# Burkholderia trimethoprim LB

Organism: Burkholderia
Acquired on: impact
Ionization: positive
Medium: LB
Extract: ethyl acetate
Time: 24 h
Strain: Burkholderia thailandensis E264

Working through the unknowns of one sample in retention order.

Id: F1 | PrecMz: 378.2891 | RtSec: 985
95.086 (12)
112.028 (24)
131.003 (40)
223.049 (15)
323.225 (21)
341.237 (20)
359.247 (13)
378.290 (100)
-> The ion is C23H41NOP+. Possibly formed in the source. Some main peaks are unassigned, so the spectrum may be mixed.

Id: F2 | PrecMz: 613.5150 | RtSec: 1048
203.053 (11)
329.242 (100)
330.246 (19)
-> Tentative composition C35H69N2O6+. Likely class: Carboxylic acids and derivatives. A better scan would help confirm this. Confidence 0.86.
Peak formulas, by exact mass: 329.242 C17H33N2O4+

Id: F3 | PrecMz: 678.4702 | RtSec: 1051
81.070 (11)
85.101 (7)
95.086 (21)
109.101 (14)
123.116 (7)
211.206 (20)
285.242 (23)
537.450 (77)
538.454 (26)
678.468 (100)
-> Tentatively CCCCCCCCCCCCCC(=O)NCCOP(=O)(O)OCC(COC(=O)CCCCCCC)OC(=O)CCCCCCC or a related isomer (C35H68NO9P, [M+H]+). Likely class: Glycerophospholipids. Confidence 0.51.
Peak formulas, by exact mass: 678.468 precursor; 537.450 C33H61O5+; 285.242 C17H33O3+; 211.206 C14H27O+; 123.116 C9H15+; 109.101 C8H13+; 95.086 C7H11+; 85.101 C6H13+; 81.070 C6H9+

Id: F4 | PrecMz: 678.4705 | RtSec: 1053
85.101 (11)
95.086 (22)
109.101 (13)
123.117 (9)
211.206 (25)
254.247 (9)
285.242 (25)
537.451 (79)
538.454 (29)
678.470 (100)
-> Tentatively CCCCCCCCCCCCCC(=O)NCCOP(=O)(O)OCC(COC(=O)CCCCCCC)OC(=O)CCCCCCC or a related isomer (C35H68NO9P, [M+H]+). Likely class: Glycerophospholipids. Confidence 0.51.
Peak formulas, by exact mass: 678.470 precursor; 537.451 C33H61O5+; 285.242 C17H33O3+; 254.247 C16H32NO+; 211.206 C14H27O+; 123.117 C9H15+; 109.101 C8H13+; 95.086 C7H11+; 85.101 C6H13+

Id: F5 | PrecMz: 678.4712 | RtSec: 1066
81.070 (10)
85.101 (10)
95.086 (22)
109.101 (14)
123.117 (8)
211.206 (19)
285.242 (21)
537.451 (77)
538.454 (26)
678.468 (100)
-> Tentatively CCCCCCCCCCCCCC(=O)NCCOP(=O)(O)OCC(COC(=O)CCCCCCC)OC(=O)CCCCCCC or a related isomer (C35H68NO9P, [M+H]+). Likely class: Glycerophospholipids. Confidence 0.51.
Peak formulas, by exact mass: 678.468 precursor; 537.451 C33H61O5+; 285.242 C17H33O3+; 211.206 C14H27O+; 123.117 C9H15+; 109.101 C8H13+; 95.086 C7H11+; 85.101 C6H13+; 81.070 C6H9+

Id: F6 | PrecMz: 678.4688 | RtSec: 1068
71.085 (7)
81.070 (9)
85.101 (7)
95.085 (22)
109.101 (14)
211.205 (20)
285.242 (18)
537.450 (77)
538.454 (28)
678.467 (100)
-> Tentatively CCCCCCCCCCCCCC(=O)NCCOP(=O)(O)OCC(COC(=O)CCCCCCC)OC(=O)CCCCCCC or a related isomer (C35H68NO9P, [M+H]+). Likely class: Glycerophospholipids. Confidence 0.51.
Peak formulas, by exact mass: 678.467 precursor; 537.450 C33H61O5+; 285.242 C17H33O3+; 211.205 C14H27O+; 109.101 C8H13+; 95.085 C7H11+; 85.101 C6H13+; 81.070 C6H9+; 71.085 C5H11+

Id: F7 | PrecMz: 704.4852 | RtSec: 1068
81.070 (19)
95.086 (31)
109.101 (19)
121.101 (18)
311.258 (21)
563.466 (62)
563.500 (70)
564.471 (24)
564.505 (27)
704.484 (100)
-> Ion C37H71NO9P+, likely [M+H]+ of C37H70NO9P; structure open. Likely class: Glycerophospholipids. Confidence 0.80.
Peak formulas, by exact mass: 704.484 precursor; 563.500 C36H67O4+; 563.466 C35H63O5+; 311.258 C19H35O3+; 121.101 C9H13+; 109.101 C8H13+; 95.086 C7H11+; 81.070 C6H9+

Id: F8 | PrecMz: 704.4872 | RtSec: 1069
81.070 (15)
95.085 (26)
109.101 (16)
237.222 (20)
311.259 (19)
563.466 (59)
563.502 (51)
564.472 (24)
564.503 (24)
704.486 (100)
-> Ion C37H71NO9P+, likely [M+H]+ of C37H70NO9P; structure open. Likely class: Glycerophospholipids. Confidence 0.80.
Peak formulas, by exact mass: 704.486 precursor; 563.502 C36H67O4+; 563.466 C35H63O5+; 311.259 C19H35O3+; 237.222 C16H29O+; 109.101 C8H13+; 95.085 C7H11+; 81.070 C6H9+
